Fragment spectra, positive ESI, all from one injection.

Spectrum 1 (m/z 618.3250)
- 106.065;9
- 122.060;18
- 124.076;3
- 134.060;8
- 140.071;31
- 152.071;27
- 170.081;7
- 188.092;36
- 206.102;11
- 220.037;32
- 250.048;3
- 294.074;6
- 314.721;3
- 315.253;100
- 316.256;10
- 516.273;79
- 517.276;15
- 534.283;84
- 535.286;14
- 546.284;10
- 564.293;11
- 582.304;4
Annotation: Precursor loses 3 H2O to 564.293. By mass alone: 170.081 C8H12NO3+, 152.071 C8H10NO2+, 140.071 C7H10NO2+, 122.060 C7H8NO+, 106.065 C7H8N+. Candidate ion formulas, none certain: C26H53NO13P+ (score 0.29, explains 96%); C31H49NNaO10+ (score 0.12, explains 96%). Retention time: 368 s.

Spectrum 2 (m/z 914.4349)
- 109.028;3
- 109.101;1
- 123.080;1
- 127.039;3
- 145.050;1
- 155.011;2
- 163.060;1
- 173.021;19 <C3H10O6P+>
- 239.237;6 <C16H31O+>
- 261.037;33 <C6H14O9P+>
- 313.274;9 <C19H37O3+>
- 335.074;100 <C9H20O11P+>
- 336.079;4
- 383.279;8 <C22H39O5+>
- 401.290;2
- 537.285;1
Annotation: Ion formula probably C37H73NO22P+. (p = 0.58). Retention time: 412 s.
Possible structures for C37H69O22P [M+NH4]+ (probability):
LPIM2(16:0/0:0), CCCCCCCCCCCCCCCC(=O)OCC(O)COP(=O)(O)OC1C(OC2OC(CO)C(O)C(O)C2O)C(O)C(O)C(O)C1OC1OC(CO)C(O)C(O)C1O, p=19%
something else, p=81%

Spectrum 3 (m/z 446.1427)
- 102.055;3 <C4H8NO2+>
- 116.071;2 <C5H10NO2+>
- 120.081;2
- 130.050;2 <C5H8NO3+>
- 132.102;2 <C6H14NO2+>
- 188.070;1 <C11H10NO2+>
- 198.113;1
- 212.092;1
- 221.093;1
- 262.105;35 <C12H17NNaO4+>
- 263.109;2
- 263.139;2
- 268.082;1
- 287.143;3
- 289.155;1
- 299.074;12 <C11H16NaO8+>
- 314.088;2 <C13H16NO8+>
- 353.172;2
- 383.163;2
- 384.142;1
- 402.153;4 <C19H25NNaO7+>
- 446.143;100 <C20H25NNaO9+ precursor>
Annotation: C20H25NNaO9+; most likely C20H25NO9 as [M+Na]+. No structure assigned. (p = 0.78). Retention time: 178 s.

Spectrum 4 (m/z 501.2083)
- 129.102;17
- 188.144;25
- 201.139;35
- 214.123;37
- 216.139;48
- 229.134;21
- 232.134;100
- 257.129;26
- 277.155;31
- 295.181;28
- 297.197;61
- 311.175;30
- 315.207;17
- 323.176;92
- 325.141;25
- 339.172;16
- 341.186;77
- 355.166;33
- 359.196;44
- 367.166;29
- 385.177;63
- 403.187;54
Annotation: Candidate ion formulas, none certain: C22H33N2O11+ (score 0.55, explains 96%). Assuming C22H33N2O11+: fragment formulas: 403.187 C21H27N2O6+, 385.177 C21H25N2O5+, 367.166 C21H23N2O4+, 359.196 C20H27N2O4+, 355.166 C20H23N2O4+, 341.186 C20H25N2O3+, 339.172 C20H23N2O3+, 323.176 C20H23N2O2+, 315.207 C19H27N2O2+, 311.175 C19H23N2O2+, 297.197 C19H25N2O+, 295.181 C19H23N2O+, 277.155 C15H21N2O3+, 257.129 C15H17N2O2+, 232.134 C14H18NO2+, 229.134 C14H17N2O+, 216.139 C14H18NO+, 214.123 C14H16NO+, 201.139 C13H17N2+, 188.144 C13H18N+, 129.102 C6H13N2O+. Retention time: 162 s.

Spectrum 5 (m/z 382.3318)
- 109.101;30 <C8H13+>
- 111.081;7 <C7H11O+>
- 121.063;9
- 121.101;7 <C9H13+>
- 123.042;25
- 123.081;7 <C8H11O+>
- 123.117;21 <C9H15+>
- 132.102;100 <C6H14NO2+>
- 137.057;24
- 137.096;7 <C9H13O+>
- 137.133;9 <C10H17+>
- 149.133;9 <C11H17+>
- 151.149;13 <C11H19+>
- 179.068;7
- 181.084;9
- 193.084;8
- 209.079;18
- 253.105;15
- 336.326;7 <C22H42NO+>
- 341.157;15
- 363.326;24
- 364.330;14
Annotation: A weak lead: FA 17:1 amide of leucine, C23H43NO3, [M+H]+. (p = 0.50). Retention time: 499 s.

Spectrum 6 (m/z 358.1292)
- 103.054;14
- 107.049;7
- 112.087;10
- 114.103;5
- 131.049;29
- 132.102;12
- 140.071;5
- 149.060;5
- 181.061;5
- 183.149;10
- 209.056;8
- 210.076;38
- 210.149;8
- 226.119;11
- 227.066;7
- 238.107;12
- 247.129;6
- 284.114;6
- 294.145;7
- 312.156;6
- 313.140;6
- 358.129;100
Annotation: By mass alone: 140.071 C7H10NO2+, 132.102 C6H14NO2+, 114.103 C5H12N3+, 112.087 C5H10N3+, 107.049 C7H7O+, 103.054 C8H7+. Retention time: 129 s.

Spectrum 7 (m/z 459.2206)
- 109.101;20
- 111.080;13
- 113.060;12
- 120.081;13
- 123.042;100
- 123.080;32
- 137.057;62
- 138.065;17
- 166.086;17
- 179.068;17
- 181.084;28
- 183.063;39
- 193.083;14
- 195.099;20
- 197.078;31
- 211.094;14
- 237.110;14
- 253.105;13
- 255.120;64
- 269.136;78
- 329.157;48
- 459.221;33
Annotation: By mass alone: 123.080 C8H11O+, 113.060 C6H9O2+, 111.080 C7H11O+, 109.101 C8H13+. Candidate ion formulas, none certain: C20H36NaO10+ (score 0.24, explains 93%). Retention time: 496 s.

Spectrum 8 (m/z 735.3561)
- 109.029;13 <C6H5O2+>
- 109.101;2
- 113.060;1
- 123.042;2
- 123.117;2
- 127.039;5 <C6H7O3+>
- 145.050;3
- 155.011;6 <C3H8O5P+>
- 163.060;8 <C6H11O5+>
- 169.087;2
- 173.021;58 <C3H10O6P+>
- 239.237;5 <C16H31O+>
- 243.027;3
- 261.037;90 <C6H14O9P+>
- 262.041;3
- 313.274;10 <C19H37O3+>
- 335.074;100 <C9H20O11P+>
- 336.077;5
- 383.280;11 <C22H39O5+>
- 503.379;2
- 580.234;2
- 607.096;2
Annotation: Tentatively LPIM1(16:0/0:0), CCCCCCCCCCCCCCCC(=O)OCC(O)COP(=O)(O)OC1C(O)C(O)C(O)C(O)C1OC1OC(CO)C(O)C(O)C1O or a related isomer (C31H59O17P, [M+H]+). (p = 0.52). Retention time: 412 s.
Possible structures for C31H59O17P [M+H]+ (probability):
LPIM1(16:0/0:0), CCCCCCCCCCCCCCCC(=O)OCC(O)COP(=O)(O)OC1C(O)C(O)C(O)C(O)C1OC1OC(CO)C(O)C(O)C1O, p=52%
something else, p=48%

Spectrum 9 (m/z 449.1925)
- 120.081;21
- 166.087;7 <C9H12NO2+>
- 178.086;8 <C10H12NO2+>
- 210.113;4 <C11H16NO3+>
- 228.102;3
- 230.118;4 <C14H16NO2+>
- 233.165;9 <C14H21N2O+>
- 238.108;71 <C12H16NO4+>
- 239.111;3
- 256.097;4 <C15H14NO3+>
- 256.118;100 <C12H18NO5+>
- 257.121;5
- 273.124;3
- 284.113;92 <C13H18NO6+>
- 285.117;5
- 286.108;3
- 304.118;5 <C16H18NO5+>
- 332.113;3
- 357.181;7 <C20H25N2O4+>
- 403.187;22 <C21H27N2O6+>
- 404.189;3
- 408.141;5
Annotation: C22H29N2O8+; most likely C22H28N2O8 as [M+H]+. No structure assigned. (p = 0.86). Retention time: 229 s.

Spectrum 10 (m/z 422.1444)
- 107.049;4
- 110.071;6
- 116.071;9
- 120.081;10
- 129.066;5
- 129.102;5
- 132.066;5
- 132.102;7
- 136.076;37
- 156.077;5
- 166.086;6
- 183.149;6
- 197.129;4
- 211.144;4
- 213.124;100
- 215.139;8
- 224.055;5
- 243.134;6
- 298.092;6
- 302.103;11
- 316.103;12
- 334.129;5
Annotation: By mass alone: 136.076 C8H10NO+, 132.102 C6H14NO2+, 129.102 C6H13N2O+, 129.066 C5H9N2O2+, 116.071 C5H10NO2+, 110.071 C5H8N3+. Commonly read as 136.076 (tyrosine immonium), though other structures fit. Retention time: 130 s.

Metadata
Organism: Streptomyces atratus
Acquired on: Q Exactive
Study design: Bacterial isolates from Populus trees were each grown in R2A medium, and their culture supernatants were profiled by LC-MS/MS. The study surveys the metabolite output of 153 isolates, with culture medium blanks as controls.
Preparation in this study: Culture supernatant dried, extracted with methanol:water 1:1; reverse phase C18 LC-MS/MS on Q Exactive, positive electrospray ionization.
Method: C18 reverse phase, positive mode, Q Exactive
Extract: methanol-water (1:1)
Strain: Streptomyces atratus
Medium: R2A
Material: culture supernatant
Data set: Populus trees 153 microbial isolates
Tags: Populus tree, Plant-microbiome
